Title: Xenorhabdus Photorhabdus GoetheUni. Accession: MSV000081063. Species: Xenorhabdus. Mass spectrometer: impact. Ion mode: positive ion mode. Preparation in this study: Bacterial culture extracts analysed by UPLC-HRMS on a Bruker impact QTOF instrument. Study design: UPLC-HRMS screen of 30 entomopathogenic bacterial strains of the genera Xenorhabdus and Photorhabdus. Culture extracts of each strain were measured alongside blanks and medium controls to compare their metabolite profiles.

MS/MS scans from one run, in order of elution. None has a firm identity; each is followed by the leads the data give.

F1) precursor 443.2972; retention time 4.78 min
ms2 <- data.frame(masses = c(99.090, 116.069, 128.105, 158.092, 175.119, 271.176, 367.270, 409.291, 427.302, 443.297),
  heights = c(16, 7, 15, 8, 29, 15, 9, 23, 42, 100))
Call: Likely formula C20H38N6O5 ([M+H]+, ion C20H39N6O5+).
Assigned peaks: 443.297: C20H39N6O5+ (precursor); 367.270: C19H35N4O3+ (loss of CH4N2O2); 128.105: C7H14NO+; 116.069: C5H10NO2+; 99.090: C5H11N2+

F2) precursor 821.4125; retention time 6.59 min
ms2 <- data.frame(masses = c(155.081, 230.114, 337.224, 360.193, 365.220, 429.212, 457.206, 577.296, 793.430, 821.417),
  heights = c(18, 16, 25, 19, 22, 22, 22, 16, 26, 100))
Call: Likely formula C41H56N8O10 ([M+H]+, ion C41H57N8O10+).
Assigned peaks: 821.417: C41H57N8O10+ (precursor); 155.081: C7H11N2O2+

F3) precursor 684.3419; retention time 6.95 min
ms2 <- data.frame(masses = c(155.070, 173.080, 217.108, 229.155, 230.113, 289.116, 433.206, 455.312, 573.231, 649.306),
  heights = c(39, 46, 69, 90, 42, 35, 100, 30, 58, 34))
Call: Losses from the precursor: H2O + NH3 to 649.306. Ranked ion formulas (unconfirmed): C30H54NO16+ (96% of fragment height). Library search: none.
